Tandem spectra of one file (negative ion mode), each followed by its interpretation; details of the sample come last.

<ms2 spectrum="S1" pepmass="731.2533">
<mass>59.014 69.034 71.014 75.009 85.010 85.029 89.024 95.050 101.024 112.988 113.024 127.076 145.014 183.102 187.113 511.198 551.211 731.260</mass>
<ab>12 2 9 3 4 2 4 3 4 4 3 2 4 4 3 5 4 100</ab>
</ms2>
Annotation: Low-mass fragments fit 113.024 C5H5O3-, 101.024 C4H5O3-, 89.024 C3H5O3-, 85.029 C4H5O2-, 75.009 C2H3O3-, 71.014 C3H3O2-, 59.014 C2H3O2-. Formula: undetermined. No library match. CE 27.5.

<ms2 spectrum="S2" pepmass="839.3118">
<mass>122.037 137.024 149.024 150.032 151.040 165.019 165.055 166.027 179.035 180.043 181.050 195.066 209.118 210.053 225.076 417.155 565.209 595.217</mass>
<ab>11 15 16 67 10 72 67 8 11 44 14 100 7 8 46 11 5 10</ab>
<ann>"C7H6O2-•" "C7H5O3-" "C8H5O3-" "C8H6O3-•" "C8H7O3-" "C8H5O4-" "C9H9O3-" "" "C9H7O4-" "C9H8O4-•" "C9H9O4-" "C10H11O4-" "C12H17O3-" "" "C11H13O5-" "C22H25O8-" "C31H33O10-" "C32H35O11-"</ann>
</ms2>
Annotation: Tentatively 5'-Methoxyhedyotisol A, COc1cc(C(O)C(CO)Oc2c(OC)cc(C3OCC4C(c5cc(OC)c(OC(CO)C(O)c6cc(OC)c(O)c(OC)c6)c(OC)c5)OCC34)cc2OC)ccc1O or a related isomer (C43H52O17, [M-H]-). Class: Furanoid lignans. CE 27.5.
Candidates for C43H52O17 [M-H]-, with the chance of each: 5'-Methoxyhedyotisol A, COc1cc(C(O)C(CO)Oc2c(OC)cc(C3OCC4C(c5cc(OC)c(OC(CO)C(O)c6cc(OC)c(O)c(OC)c6)c(OC)c5)OCC34)cc2OC)ccc1O (0.22); COc1cc(C(O)C(CO)Oc2c(OC)cc(C(O)C(CO)Oc3c(OC)cc(C4OCC5C(c6cc(OC)c(O)c(OC)c6)OCC45)cc3OC)cc2OC)ccc1O (0.16); COc1ccc(C(O)C(CO)Oc2c(OC)cc(C3OCC4C(c5cc(OC)c(OC(CO)C(O)c6cc(OC)c(O)c(OC)c6)c(OC)c5)OCC34)cc2OC)cc1O (0.05); not listed (0.57)

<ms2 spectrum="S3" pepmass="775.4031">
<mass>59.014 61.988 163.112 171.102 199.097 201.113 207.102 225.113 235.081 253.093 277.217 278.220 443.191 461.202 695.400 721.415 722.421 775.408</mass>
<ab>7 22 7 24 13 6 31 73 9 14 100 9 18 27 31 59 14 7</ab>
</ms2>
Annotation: Low-mass fragments fit 59.014 C2H3O2-. Formula: undetermined. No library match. CE 27.5.

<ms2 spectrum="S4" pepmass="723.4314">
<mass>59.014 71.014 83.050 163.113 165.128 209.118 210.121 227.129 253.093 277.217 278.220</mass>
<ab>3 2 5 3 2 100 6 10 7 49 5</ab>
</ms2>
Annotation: Formula candidates: C39H63O12-, score 0.70. If right, neutral C39H64O12, [M-H]-. If C39H63O12-: main product ions: 277.217 C18H29O2-, 253.093 C9H17O8-, 227.129 C12H19O4-, 209.118 C12H17O3-, 83.050 C5H7O-. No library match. CE 27.5.

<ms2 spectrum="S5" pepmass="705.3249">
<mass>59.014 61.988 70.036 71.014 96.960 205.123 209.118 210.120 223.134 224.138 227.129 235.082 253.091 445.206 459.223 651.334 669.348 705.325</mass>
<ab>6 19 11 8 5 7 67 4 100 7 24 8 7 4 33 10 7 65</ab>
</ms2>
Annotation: Low-mass fragments fit 71.014 C3H3O2-, 59.014 C2H3O2-. Formula: undetermined. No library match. CE 27.5.

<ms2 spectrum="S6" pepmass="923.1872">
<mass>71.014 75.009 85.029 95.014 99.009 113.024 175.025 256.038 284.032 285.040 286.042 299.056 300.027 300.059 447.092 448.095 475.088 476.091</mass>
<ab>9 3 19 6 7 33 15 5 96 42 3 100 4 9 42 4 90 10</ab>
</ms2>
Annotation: Low-mass fragments fit 113.024 C5H5O3-, 99.009 C4H3O3-, 95.014 C5H3O2-, 85.029 C4H5O2-, 71.014 C3H3O2-. Formula: undetermined. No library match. CE 27.5.

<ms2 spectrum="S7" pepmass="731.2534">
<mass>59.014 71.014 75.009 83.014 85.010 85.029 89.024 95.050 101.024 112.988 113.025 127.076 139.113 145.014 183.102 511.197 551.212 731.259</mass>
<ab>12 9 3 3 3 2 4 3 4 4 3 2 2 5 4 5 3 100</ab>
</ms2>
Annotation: Low-mass fragments fit 113.025 C5H5O3-, 101.024 C4H5O3-, 95.050 C6H7O-, 89.024 C3H5O3-, 85.029 C4H5O2-, 83.014 C4H3O2-, 75.009 C2H3O3-, 71.014 C3H3O2-, 59.014 C2H3O2-. Formula candidates: C36H43O16-, score 0.29. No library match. CE 27.5.

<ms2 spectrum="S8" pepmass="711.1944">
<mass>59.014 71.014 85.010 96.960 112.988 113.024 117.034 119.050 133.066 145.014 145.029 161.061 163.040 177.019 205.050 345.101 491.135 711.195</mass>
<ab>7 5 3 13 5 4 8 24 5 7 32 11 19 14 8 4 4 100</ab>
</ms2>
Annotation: Low-mass fragments fit 113.024 C5H5O3-, 71.014 C3H3O2-, 59.014 C2H3O2-. Formula: undetermined. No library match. CE 27.5.

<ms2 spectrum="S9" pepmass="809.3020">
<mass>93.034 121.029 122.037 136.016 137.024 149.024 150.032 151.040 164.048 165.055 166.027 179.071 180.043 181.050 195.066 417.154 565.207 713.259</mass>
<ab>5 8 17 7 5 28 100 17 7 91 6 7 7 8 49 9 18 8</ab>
<ann>"C6H5O-" "C7H5O2-" "C7H6O2-•" "" "C7H5O3-" "C8H5O3-" "C8H6O3-•" "C8H7O3-" "" "C9H9O3-" "" "C10H11O3-" "" "C9H9O4-" "C10H11O4-" "" "C31H33O10-" "C40H41O12- (loss of C2H8O4)"</ann>
</ms2>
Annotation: Tentatively COc1cc(C(O)C(CO)Oc2c(OC)cc(C3OCC4C(c5cc(OC)c(OC(CO)C(O)c6ccc(O)c(OC)c6)c(OC)c5)OCC34)cc2OC)ccc1O or a related isomer (C42H50O16, [M-H]-). CE 27.5.
Candidates for C42H50O16 [M-H]-, with the chance of each: COc1cc(C(O)C(CO)Oc2c(OC)cc(C3OCC4C(c5cc(OC)c(OC(CO)C(O)c6ccc(O)c(OC)c6)c(OC)c5)OCC34)cc2OC)ccc1O (0.17); COc1cc(C(O)C(CO)Oc2ccc(C(O)C(CO)Oc3c(OC)cc(C4OCC5C(c6cc(OC)c(O)c(OC)c6)OCC45)cc3OC)cc2OC)ccc1O (0.08); COc1cc(C(O)C(CO)Oc2c(OC)cc(C3OCC4C(c5cc(OC)c(OC(CO)C(O)c6cccc(O)c6OC)c(OC)c5)OCC34)cc2OC)ccc1O (0.03); not listed (0.72)

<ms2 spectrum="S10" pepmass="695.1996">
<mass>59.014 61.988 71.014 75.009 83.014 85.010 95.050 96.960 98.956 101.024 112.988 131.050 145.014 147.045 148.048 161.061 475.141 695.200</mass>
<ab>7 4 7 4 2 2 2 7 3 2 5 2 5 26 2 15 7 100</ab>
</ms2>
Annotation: Low-mass fragments fit 101.024 C4H5O3-, 83.014 C4H3O2-, 75.009 C2H3O3-, 71.014 C3H3O2-, 59.014 C2H3O2-. Formula: undetermined. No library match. CE 27.5.

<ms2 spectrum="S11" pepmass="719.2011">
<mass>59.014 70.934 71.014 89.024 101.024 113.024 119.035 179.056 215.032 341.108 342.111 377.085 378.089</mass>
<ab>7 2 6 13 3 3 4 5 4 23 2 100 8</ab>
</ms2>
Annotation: Low-mass fragments fit 89.024 C3H5O3-, 71.014 C3H3O2-, 59.014 C2H3O2-. Formula: undetermined. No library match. CE 27.5.

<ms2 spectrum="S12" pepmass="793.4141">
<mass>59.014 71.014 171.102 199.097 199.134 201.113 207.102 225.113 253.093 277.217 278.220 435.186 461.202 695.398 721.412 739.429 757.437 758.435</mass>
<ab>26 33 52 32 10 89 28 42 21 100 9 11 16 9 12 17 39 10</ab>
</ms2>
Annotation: Losses from the precursor: HCl to 757.437. Low-mass fragments fit 71.014 C3H3O2-, 59.014 C2H3O2-. Formula: undetermined. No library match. CE 27.5.

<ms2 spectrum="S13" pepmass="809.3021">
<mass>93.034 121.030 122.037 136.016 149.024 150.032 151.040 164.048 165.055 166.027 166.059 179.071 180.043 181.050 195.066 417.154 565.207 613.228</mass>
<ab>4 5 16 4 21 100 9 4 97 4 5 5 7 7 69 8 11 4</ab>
<ann>"C6H5O-" "C7H5O2-" "C7H6O2-•" "" "C8H5O3-" "C8H6O3-•" "C8H7O3-" "" "C9H9O3-" "" "" "C10H11O3-" "" "C9H9O4-" "C10H11O4-" "C22H25O8-" "C31H33O10-" ""</ann>
</ms2>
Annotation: Tentatively COc1cc(C(O)C(CO)Oc2c(OC)cc(C3OCC4C(c5cc(OC)c(OC(CO)C(O)c6ccc(O)c(OC)c6)c(OC)c5)OCC34)cc2OC)ccc1O or a related isomer (C42H50O16, [M-H]-). CE 27.5.
Candidates for C42H50O16 [M-H]-, with the chance of each: COc1cc(C(O)C(CO)Oc2c(OC)cc(C3OCC4C(c5cc(OC)c(OC(CO)C(O)c6ccc(O)c(OC)c6)c(OC)c5)OCC34)cc2OC)ccc1O (0.17); COc1cc(C(O)C(CO)Oc2ccc(C(O)C(CO)Oc3c(OC)cc(C4OCC5C(c6cc(OC)c(O)c(OC)c6)OCC45)cc3OC)cc2OC)ccc1O (0.08); COc1cc(C(O)C(CO)Oc2c(OC)cc(C3OCC4C(c5cc(OC)c(OC(CO)C(O)c6cccc(O)c6OC)c(OC)c5)OCC34)cc2OC)ccc1O (0.03); not listed (0.72)

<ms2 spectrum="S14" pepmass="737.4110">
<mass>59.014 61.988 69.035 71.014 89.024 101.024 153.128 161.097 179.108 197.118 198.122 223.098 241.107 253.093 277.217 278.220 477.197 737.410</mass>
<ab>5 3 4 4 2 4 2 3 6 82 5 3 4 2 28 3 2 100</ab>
<ann>"C2H3O2-" "" "C4H5O-" "C3H3O2-" "" "C4H5O3-" "" "" "C11H15O2-" "C11H17O3-" "" "" "C12H17O5-" "" "C18H29O2-" "" "" "C39H61O13- (precursor)"</ann>
</ms2>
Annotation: Likely formula C39H62O13 ([M-H]-, ion C39H61O13-). CE 27.5.

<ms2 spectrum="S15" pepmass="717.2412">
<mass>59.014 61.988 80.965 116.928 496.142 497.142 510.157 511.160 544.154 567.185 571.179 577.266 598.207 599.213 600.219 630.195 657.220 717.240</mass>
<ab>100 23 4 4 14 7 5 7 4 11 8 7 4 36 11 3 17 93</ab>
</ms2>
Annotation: Losses from the precursor: C2H4O2 to 657.220. Low-mass fragments fit 59.014 C2H3O2-. Formula: undetermined. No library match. CE 27.5.

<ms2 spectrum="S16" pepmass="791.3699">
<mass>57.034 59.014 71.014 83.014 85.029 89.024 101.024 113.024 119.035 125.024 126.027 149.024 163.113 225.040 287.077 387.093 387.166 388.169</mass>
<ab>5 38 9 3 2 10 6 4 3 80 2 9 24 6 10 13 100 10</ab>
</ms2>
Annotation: Low-mass fragments fit 101.024 C4H5O3-, 89.024 C3H5O3-, 71.014 C3H3O2-, 59.014 C2H3O2-. Formula: undetermined. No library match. CE 27.5.

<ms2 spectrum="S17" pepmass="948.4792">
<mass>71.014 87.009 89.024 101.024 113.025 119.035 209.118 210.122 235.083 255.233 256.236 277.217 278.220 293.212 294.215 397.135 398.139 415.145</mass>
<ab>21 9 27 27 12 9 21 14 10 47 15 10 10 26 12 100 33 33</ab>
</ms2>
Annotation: Low-mass fragments fit 113.025 C5H5O3-, 101.024 C4H5O3-, 89.024 C3H5O3-, 87.009 C3H3O3-, 71.014 C3H3O2-. Formula: undetermined. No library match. CE 27.5.

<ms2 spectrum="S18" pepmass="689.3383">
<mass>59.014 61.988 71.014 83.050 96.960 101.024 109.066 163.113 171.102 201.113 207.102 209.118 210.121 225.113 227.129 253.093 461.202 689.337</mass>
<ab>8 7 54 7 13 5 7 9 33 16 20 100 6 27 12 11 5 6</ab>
<ann>"C2H3O2-" "" "C3H3O2-" "C5H7O-" "" "C4H5O3-" "C7H9O-" "C11H15O-" "C9H15O3-" "C10H17O4-" "C12H15O3-" "C12H17O3-" "" "C12H17O4-" "C12H19O4-" "C9H17O8-" "C21H33O11-" "C33H53O15- (precursor)"</ann>
</ms2>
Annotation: Tentative composition C33H53O15-. CE 27.5.

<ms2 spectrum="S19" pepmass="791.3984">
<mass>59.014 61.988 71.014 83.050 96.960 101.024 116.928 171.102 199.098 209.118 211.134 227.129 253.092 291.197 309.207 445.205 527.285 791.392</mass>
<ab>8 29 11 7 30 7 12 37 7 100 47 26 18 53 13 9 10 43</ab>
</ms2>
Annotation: Low-mass fragments fit 101.024 C4H5O3-, 83.050 C5H7O-, 71.014 C3H3O2-, 59.014 C2H3O2-. Formula: undetermined. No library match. CE 27.5.

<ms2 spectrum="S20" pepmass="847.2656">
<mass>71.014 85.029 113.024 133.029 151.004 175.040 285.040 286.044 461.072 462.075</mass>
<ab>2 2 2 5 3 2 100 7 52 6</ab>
<ann>"" "" "" "C8H5O2-" "" "" "C15H9O6-" "" "C21H17O12-" ""</ann>
</ms2>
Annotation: Tentative composition C40H47O20-. CE 27.5.

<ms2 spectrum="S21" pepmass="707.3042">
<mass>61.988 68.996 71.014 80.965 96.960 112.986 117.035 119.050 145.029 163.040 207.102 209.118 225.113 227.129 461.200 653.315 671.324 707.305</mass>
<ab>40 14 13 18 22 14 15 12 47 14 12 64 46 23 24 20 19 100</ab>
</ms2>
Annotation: Low-mass fragments fit 71.014 C3H3O2-. Formula: undetermined. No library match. CE 27.5.

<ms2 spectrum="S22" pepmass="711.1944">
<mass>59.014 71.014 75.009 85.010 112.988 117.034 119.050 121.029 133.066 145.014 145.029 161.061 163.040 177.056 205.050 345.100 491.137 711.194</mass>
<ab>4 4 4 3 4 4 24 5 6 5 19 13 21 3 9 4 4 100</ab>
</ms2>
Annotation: Formula candidates: C35H35O16-, score 0.82. If right, neutral C35H36O16, [M-H]-. If C35H35O16-: assigned ions: 491.137 C27H23O9-, 345.100 C18H17O7-, 205.050 C11H9O4-, 177.056 C10H9O3-, 163.040 C9H7O3-, 161.061 C10H9O2-, 145.029 C9H5O2-, 145.014 C5H5O5-, 133.066 C9H9O-, 121.029 C7H5O2-, 119.050 C8H7O-, 117.034 C8H5O-, 112.988 C4HO4-, 75.009 C2H3O3-, 71.014 C3H3O2-, 59.014 C2H3O2-. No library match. CE 27.5.

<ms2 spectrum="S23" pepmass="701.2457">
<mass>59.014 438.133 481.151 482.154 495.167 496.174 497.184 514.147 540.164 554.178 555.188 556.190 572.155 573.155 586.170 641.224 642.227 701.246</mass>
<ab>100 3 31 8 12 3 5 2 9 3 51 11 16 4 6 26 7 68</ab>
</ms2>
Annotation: Losses from the precursor: C2H4O2 to 641.224, C6H10O4 to 555.188. Low-mass fragments fit 59.014 C2H3O2-. Formula candidates: C33H38FN4O12-, score 0.81. If right, neutral C33H39FN4O12, [M-H]-. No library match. CE 27.5.

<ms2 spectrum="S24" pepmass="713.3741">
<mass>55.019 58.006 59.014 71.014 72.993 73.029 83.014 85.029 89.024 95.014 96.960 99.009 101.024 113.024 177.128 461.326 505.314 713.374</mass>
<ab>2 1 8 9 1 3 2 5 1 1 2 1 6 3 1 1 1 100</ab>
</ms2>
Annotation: Low-mass fragments fit 113.024 C5H5O3-, 101.024 C4H5O3-, 99.009 C4H3O3-, 95.014 C5H3O2-, 89.024 C3H5O3-, 85.029 C4H5O2-, 83.014 C4H3O2-, 73.029 C3H5O2-, 72.993 C2HO3-, 71.014 C3H3O2-, 59.014 C2H3O2-, 55.019 C3H3O-. Formula: undetermined. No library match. CE 27.5.

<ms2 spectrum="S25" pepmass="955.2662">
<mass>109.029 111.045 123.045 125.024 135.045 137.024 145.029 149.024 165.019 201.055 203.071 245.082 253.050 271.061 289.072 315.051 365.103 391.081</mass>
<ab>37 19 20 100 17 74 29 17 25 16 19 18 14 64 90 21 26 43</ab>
<ann>"C6H5O2-" "C6H7O2-" "C7H7O2-" "C6H5O3-" "C8H7O2-" "C7H5O3-" "C9H5O2-" "C8H5O3-" "C8H5O4-" "C12H9O3-" "C12H11O3-" "C14H13O4-" "C15H9O4-" "C15H11O5-" "C15H13O6-" "C16H11O7-" "C21H17O6-" "C22H15O7-"</ann>
</ms2>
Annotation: Tentative composition C49H47O20-. CE 27.5.

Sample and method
Source given for the study: Salix chienii
Mass spectrometer: Q Exactive
Data set: Reference metabolome of Salix chienii, several tissues, redundant spectra removed
